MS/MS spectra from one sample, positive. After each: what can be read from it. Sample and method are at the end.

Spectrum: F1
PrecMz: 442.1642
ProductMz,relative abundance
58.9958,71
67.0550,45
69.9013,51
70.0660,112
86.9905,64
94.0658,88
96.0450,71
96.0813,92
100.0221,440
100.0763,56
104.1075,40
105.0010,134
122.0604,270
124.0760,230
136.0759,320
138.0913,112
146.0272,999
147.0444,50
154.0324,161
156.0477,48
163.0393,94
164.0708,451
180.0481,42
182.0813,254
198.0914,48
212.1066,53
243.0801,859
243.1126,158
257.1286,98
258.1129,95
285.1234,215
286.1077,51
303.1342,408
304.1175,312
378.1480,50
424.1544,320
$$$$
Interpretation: Precursor loses H2O to 424.1544. Ranked ion formulas (unconfirmed): C19H28N3O7S+ 0.76. If right, neutral C19H27N3O7S, [M+H]+. Assuming C19H28N3O7S+: assigned ions: 424.1544 C19H26N3O6S+, 304.1175 C8H22N3O7S+, 303.1342 C16H19N2O4+, 285.1234 C16H17N2O3+, 257.1286 C15H17N2O2+, 243.1126 C14H15N2O2+, 243.0801 C10H15N2O3S+, 182.0813 C9H12NO3+, 180.0481 C9H10NOS+, 164.0708 C9H10NO2+, 163.0393 C9H7O3+, 156.0477 C7H10NOS+, 154.0324 C7H8NOS+, 147.0444 C9H7O2+, 146.0272 C5H8NO2S+, 138.0913 C8H12NO+, 136.0759 C8H10NO+, 124.0760 C7H10NO+, 122.0604 C7H8NO+, 105.0010 C3H5O2S+, 104.1075 C5H14NO+, 100.0763 C5H10NO+, 100.0221 C4H6NS+, 96.0813 C6H10N+, 96.0450 C5H6NO+, 94.0658 C6H8N+, 86.9905 C3H3OS+, 70.0660 C4H8N+, 67.0550 C5H7+, 58.9958 C2H3S+. CE 27.5.

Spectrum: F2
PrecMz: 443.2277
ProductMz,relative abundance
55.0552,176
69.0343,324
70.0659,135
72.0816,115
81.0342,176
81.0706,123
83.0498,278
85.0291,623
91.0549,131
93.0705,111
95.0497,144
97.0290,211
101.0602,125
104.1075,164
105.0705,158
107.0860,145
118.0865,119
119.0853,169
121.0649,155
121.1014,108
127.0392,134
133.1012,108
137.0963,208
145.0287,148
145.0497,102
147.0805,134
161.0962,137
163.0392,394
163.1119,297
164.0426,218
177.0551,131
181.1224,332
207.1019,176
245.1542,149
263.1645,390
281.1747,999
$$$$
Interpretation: Precursor loses C6H10O5 to 281.1747, C6H12O6 to 263.1645. Small ions: 163.1119 C11H15O+, 161.0962 C11H13O+, 147.0805 C10H11O+, 145.0497 C6H9O4+, 137.0963 C9H13O+, 133.1012 C10H13+, 127.0392 C6H7O3+, 121.1014 C9H13+, 121.0649 C8H9O+, 118.0865 C5H12NO2+, 107.0860 C8H11+, 105.0705 C8H9+, 104.1075 C5H14NO+, 101.0602 C5H9O2+, 97.0290 C5H5O2+, 95.0497 C6H7O+, 93.0705 C7H9+, 91.0549 C7H7+, 85.0291 C4H5O2+, 83.0498 C5H7O+. Commonly read as 104.1075 (choline), though other structures fit. CE 27.5.

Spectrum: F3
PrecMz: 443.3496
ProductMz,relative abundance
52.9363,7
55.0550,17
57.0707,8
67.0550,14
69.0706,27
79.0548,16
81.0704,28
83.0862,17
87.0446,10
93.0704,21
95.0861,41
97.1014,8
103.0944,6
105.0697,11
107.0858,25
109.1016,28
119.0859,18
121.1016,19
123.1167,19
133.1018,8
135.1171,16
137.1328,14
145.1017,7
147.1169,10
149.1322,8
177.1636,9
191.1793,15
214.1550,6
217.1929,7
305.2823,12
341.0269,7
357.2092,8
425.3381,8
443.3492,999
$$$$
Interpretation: Small ions: 147.1169 C11H15+, 145.1017 C11H13+, 137.1328 C10H17+, 135.1171 C10H15+, 133.1018 C10H13+, 123.1167 C9H15+, 121.1016 C9H13+, 119.0859 C9H11+, 109.1016 C8H13+, 107.0858 C8H11+, 105.0697 C8H9+, 97.1014 C7H13+, 95.0861 C7H11+, 93.0704 C7H9+, 87.0446 C4H7O2+, 83.0862 C6H11+, 81.0704 C6H9+, 79.0548 C6H7+. Ranked ion formulas (unconfirmed): C27H48NaO3+ 0.19. CE 27.5.

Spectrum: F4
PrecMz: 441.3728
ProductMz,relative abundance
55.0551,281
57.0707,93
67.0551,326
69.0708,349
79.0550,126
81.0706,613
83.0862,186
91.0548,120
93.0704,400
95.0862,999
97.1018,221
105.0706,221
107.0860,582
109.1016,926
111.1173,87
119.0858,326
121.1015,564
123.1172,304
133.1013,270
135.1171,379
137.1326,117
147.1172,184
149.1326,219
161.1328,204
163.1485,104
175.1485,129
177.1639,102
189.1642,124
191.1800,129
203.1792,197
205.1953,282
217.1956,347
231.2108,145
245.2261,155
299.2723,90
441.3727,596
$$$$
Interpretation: Likely formula C30H48O2 ([M+H]+, ion C30H49O2+). Class: Prenol lipids. Estimated probability 0.82. CE 27.5.
Candidates for C30H48O2 [M+H]+, with the chance of each: allobetulone, CC1(C)CCC23CCC4(C)C(CCC5C6(C)CCC(=O)C(C)(C)C6CCC54C)C2C1OC3 0.08; Canophyllal, CC1C(=O)CCC2C1(C)CCC1C2(C)CCC2(C)C3CC(C)(C)CCC3(C=O)CCC12C 0.06; not listed 0.86
Assigned peaks: 441.3727 = C30H49O2+ precursor; 245.2261 = C18H29+; 231.2108 = C17H27+; 217.1956 = C16H25+; 205.1953 = C15H25+; 203.1792 = C15H23+; 191.1800 = C14H23+; 189.1642 = C14H21+; 177.1639 = C13H21+; 175.1485 = C13H19+; 163.1485 = C12H19+; 161.1328 = C12H17+; 149.1326 = C11H17+; 147.1172 = C11H15+; 137.1326 = C10H17+; 135.1171 = C10H15+; 133.1013 = C10H13+; 123.1172 = C9H15+; 121.1015 = C9H13+; 119.0858 = C9H11+; 111.1173 = C8H15+; 109.1016 = C8H13+; 107.0860 = C8H11+; 105.0706 = C8H9+; 97.1018 = C7H13+; 95.0862 = C7H11+; 93.0704 = C7H9+; 91.0548 = C7H7+; 83.0862 = C6H11+; 81.0706 = C6H9+; 79.0550 = C6H7+; 69.0708 = C5H9+; 67.0551 = C5H7+; 57.0707 = C4H9+; 55.0551 = C4H7+

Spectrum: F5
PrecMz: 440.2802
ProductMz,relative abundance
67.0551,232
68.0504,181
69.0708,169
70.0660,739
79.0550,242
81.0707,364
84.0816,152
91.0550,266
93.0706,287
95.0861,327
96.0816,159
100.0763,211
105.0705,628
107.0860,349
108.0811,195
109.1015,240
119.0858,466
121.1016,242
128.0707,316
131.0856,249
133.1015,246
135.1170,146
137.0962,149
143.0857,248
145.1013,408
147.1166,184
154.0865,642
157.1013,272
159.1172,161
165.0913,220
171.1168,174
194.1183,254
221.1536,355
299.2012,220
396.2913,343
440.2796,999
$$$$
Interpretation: Precursor loses CO2 to 396.2913. Small ions: 171.1168 C13H15+, 159.1172 C12H15+, 157.1013 C12H13+, 154.0865 C8H12NO2+, 145.1013 C11H13+, 143.0857 C11H11+, 137.0962 C9H13O+, 135.1170 C10H15+, 133.1015 C10H13+, 131.0856 C10H11+, 128.0707 C6H10NO2+, 121.1016 C9H13+, 119.0858 C9H11+, 109.1015 C8H13+, 108.0811 C7H10N+, 107.0860 C8H11+, 105.0705 C8H9+, 100.0763 C5H10NO+, 95.0861 C7H11+, 93.0706 C7H9+. CE 27.5.

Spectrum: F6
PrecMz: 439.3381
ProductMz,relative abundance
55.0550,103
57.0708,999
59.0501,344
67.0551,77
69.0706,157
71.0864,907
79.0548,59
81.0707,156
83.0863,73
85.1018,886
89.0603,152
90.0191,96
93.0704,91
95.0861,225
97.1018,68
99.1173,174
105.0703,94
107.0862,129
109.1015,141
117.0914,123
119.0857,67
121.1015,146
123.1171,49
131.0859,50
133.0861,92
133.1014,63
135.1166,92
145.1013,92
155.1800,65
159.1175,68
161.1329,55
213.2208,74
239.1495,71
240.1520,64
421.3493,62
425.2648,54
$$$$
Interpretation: Small ions: 161.1329 C12H17+, 159.1175 C12H15+, 155.1800 C11H23+, 145.1013 C11H13+, 133.1014 C10H13+, 133.0861 C6H13O3+, 121.1015 C9H13+, 119.0857 C9H11+, 117.0914 C6H13O2+, 109.1015 C8H13+, 107.0862 C8H11+, 105.0703 C8H9+, 99.1173 C7H15+, 97.1018 C7H13+, 95.0861 C7H11+, 93.0704 C7H9+, 89.0603 C4H9O2+, 85.1018 C6H13+, 79.0548 C6H7+. Commonly read as 89.0603 (polyethylene glycol unit), though other structures fit. CE 27.5.

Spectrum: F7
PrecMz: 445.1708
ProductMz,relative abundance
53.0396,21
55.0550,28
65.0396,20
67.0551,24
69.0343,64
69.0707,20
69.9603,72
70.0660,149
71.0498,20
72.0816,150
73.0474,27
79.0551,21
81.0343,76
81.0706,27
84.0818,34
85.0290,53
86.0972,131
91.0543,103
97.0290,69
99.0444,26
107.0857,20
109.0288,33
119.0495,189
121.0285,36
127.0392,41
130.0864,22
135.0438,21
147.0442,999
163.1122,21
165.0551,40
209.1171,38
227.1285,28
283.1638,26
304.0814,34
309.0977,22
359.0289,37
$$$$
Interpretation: Small ions: 97.0290 C5H5O2+, 91.0543 C7H7+, 85.0290 C4H5O2+. CE 27.5.

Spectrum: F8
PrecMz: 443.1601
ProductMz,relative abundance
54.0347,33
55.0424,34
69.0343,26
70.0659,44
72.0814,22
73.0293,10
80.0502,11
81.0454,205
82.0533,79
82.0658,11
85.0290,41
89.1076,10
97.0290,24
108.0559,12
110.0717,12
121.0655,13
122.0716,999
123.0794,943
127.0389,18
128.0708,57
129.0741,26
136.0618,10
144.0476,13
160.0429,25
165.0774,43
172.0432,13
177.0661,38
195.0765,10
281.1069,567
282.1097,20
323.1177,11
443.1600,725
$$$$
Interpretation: Tentative composition C18H27N4O7S+. Estimated probability 0.67. CE 27.5.
Candidates for C18H26N4O7S [M+H]+, with the chance of each: Cc1ncc(Cn2c(C)c(CCOC3OC(CO)C(O)C(O)C3O)sc2=O)c(N)n1 (in silico) 0.17; not listed 0.83
Assigned peaks: 443.1600 = C18H27N4O7S+ precursor; 281.1069 = C12H17N4O2S+; 165.0774 = C7H9N4O+; 128.0708 = C6H10NO2+; 123.0794 = C6H9N3+•; 122.0716 = C6H8N3+; 85.0290 = C4H5O2+; 81.0454 = C4H5N2+; 70.0659 = C4H8N+

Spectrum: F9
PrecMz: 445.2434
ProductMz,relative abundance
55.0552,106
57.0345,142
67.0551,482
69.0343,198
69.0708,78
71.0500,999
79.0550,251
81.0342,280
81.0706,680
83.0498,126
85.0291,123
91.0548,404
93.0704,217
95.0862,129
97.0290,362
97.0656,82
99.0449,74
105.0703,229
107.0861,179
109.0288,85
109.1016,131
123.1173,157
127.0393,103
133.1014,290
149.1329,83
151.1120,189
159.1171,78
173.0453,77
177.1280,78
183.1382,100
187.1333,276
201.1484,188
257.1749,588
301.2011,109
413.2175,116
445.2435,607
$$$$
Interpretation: Precursor loses CH4O to 413.2175. Small ions: 173.0453 C7H9O5+, 159.1171 C12H15+, 151.1120 C10H15O+, 149.1329 C11H17+, 133.1014 C10H13+, 127.0393 C6H7O3+, 123.1173 C9H15+, 109.1016 C8H13+, 109.0288 C6H5O2+, 107.0861 C8H11+, 105.0703 C8H9+, 97.0290 C5H5O2+, 95.0862 C7H11+, 93.0704 C7H9+, 91.0548 C7H7+, 85.0291 C4H5O2+, 83.0498 C5H7O+. Commonly read as 91.0548 (benzyl or tropylium), though other structures fit. CE 27.5.

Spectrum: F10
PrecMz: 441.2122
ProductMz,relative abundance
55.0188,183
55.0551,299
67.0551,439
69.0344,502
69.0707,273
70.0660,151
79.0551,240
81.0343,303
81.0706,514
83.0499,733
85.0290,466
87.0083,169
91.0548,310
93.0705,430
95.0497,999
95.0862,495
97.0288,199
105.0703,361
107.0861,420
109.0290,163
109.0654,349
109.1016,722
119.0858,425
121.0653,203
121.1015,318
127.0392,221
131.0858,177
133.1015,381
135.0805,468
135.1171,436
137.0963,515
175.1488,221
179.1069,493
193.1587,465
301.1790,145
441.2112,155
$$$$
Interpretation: Small ions: 137.0963 C9H13O+, 135.1171 C10H15+, 135.0805 C9H11O+, 133.1015 C10H13+, 131.0858 C10H11+, 127.0392 C6H7O3+, 121.1015 C9H13+, 121.0653 C8H9O+, 119.0858 C9H11+, 109.1016 C8H13+, 109.0654 C7H9O+, 109.0290 C6H5O2+, 107.0861 C8H11+, 105.0703 C8H9+, 97.0288 C5H5O2+, 95.0862 C7H11+, 95.0497 C6H7O+, 93.0705 C7H9+, 91.0548 C7H7+, 87.0083 C3H3O3+, 85.0290 C4H5O2+. Commonly read as 91.0548 (benzyl or tropylium), though other structures fit. CE 27.5.

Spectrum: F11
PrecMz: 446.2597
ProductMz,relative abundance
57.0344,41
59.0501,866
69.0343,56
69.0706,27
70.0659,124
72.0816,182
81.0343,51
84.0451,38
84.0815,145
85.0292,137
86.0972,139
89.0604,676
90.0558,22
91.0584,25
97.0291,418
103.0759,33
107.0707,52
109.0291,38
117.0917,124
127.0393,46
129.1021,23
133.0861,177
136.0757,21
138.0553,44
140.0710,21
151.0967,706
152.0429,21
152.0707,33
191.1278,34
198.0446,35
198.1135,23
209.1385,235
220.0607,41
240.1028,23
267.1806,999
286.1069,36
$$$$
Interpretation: Small ions: 151.0967 C6H15O4+, 133.0861 C6H13O3+, 117.0917 C6H13O2+, 107.0707 C4H11O3+, 97.0291 C5H5O2+, 89.0604 C4H9O2+, 84.0815 C5H10N+. Commonly read as 133.0861 (polyethylene glycol unit), 89.0604 (polyethylene glycol unit), though other structures fit. CE 27.5.

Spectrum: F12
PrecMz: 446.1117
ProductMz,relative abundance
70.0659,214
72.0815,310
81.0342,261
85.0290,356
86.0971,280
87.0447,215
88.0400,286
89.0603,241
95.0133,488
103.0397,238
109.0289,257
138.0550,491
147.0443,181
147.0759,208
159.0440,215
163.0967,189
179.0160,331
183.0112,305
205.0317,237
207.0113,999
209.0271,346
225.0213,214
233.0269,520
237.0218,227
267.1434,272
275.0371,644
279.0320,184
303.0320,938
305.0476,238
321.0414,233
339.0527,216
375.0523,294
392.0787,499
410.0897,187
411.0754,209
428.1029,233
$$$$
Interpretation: Precursor loses H2O to 428.1029, H2O + NH3 to 411.0754. Small ions: 163.0967 C7H15O4+, 138.0550 C7H8NO2+, 109.0289 C6H5O2+, 103.0397 C4H7O3+, 95.0133 C5H3O2+, 89.0603 C4H9O2+, 88.0400 C3H6NO2+, 87.0447 C4H7O2+, 86.0971 C5H12N+, 85.0290 C4H5O2+, 81.0342 C5H5O+. Commonly read as 89.0603 (polyethylene glycol unit), 86.0971 (leucine or isoleucine immonium), though other structures fit. CE 27.5.

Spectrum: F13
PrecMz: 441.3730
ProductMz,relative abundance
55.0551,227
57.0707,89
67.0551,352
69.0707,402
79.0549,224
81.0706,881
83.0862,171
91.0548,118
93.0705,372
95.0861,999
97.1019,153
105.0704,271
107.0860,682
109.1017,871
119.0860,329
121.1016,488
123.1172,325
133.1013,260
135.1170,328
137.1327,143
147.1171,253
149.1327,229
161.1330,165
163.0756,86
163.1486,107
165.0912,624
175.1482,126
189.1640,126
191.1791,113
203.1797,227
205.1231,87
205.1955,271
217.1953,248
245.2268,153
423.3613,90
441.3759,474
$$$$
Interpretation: Likely formula C30H48O2 ([M+H]+, ion C30H49O2+). Class: Prenol lipids. Estimated probability 0.82. CE 27.5.
Candidates for C30H48O2 [M+H]+, with the chance of each: allobetulone, CC1(C)CCC23CCC4(C)C(CCC5C6(C)CCC(=O)C(C)(C)C6CCC54C)C2C1OC3 0.08; Canophyllal, CC1C(=O)CCC2C1(C)CCC1C2(C)CCC2(C)C3CC(C)(C)CCC3(C=O)CCC12C 0.06; not listed 0.86
Assigned peaks: 441.3759 = C30H49O2+ precursor; 245.2268 = C18H29+; 217.1953 = C16H25+; 205.1955 = C15H25+; 205.1231 = C13H17O2+; 203.1797 = C15H23+; 191.1791 = C14H23+; 189.1640 = C14H21+; 175.1482 = C13H19+; 165.0912 = C10H13O2+; 163.1486 = C12H19+; 163.0756 = C10H11O2+; 161.1330 = C12H17+; 149.1327 = C11H17+; 147.1171 = C11H15+; 137.1327 = C10H17+; 135.1170 = C10H15+; 133.1013 = C10H13+; 123.1172 = C9H15+; 121.1016 = C9H13+; 119.0860 = C9H11+; 109.1017 = C8H13+; 107.0860 = C8H11+; 105.0704 = C8H9+; 97.1019 = C7H13+; 95.0861 = C7H11+; 93.0705 = C7H9+; 91.0548 = C7H7+; 83.0862 = C6H11+; 81.0706 = C6H9+; 79.0549 = C6H7+; 69.0707 = C5H9+; 67.0551 = C5H7+; 57.0707 = C4H9+; 55.0551 = C4H7+

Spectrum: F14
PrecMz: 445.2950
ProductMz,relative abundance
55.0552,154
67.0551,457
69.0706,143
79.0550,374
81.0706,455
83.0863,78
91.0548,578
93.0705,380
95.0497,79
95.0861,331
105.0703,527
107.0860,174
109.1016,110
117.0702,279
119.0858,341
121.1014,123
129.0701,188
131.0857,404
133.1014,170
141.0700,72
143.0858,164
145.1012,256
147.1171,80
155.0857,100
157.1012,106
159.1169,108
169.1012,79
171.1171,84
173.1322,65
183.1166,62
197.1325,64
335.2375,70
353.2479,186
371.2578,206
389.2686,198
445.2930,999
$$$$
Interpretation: Small ions: 171.1171 C13H15+, 169.1012 C13H13+, 159.1169 C12H15+, 157.1012 C12H13+, 155.0857 C12H11+, 147.1171 C11H15+, 145.1012 C11H13+, 143.0858 C11H11+, 141.0700 C11H9+, 133.1014 C10H13+, 131.0857 C10H11+, 129.0701 C10H9+, 121.1014 C9H13+, 119.0858 C9H11+, 117.0702 C9H9+, 109.1016 C8H13+, 107.0860 C8H11+, 105.0703 C8H9+, 95.0861 C7H11+, 95.0497 C6H7O+, 93.0705 C7H9+, 91.0548 C7H7+, 81.0706 C6H9+. Commonly read as 91.0548 (benzyl or tropylium), though other structures fit. CE 27.5.

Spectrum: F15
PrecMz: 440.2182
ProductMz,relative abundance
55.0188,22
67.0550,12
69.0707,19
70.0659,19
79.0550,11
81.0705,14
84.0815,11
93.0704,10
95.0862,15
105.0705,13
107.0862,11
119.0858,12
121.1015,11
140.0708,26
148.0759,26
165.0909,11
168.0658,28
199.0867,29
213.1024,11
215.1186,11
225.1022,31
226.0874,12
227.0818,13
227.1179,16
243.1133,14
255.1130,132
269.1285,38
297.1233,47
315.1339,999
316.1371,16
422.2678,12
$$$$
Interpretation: Tentative composition C24H30N3O5+. Estimated probability 0.69. CE 27.5.
Assigned peaks: 315.1339 = C17H19N2O4+; 297.1233 = C17H17N2O3+; 255.1130 = C15H15N2O2+

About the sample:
Species named by the depositors: Pterocarpus macrocarpus
MS platform: Q Exactive
Dataset: Reference metabolome of Pterocarpus macrocarpus, several tissues, redundant spectra removed
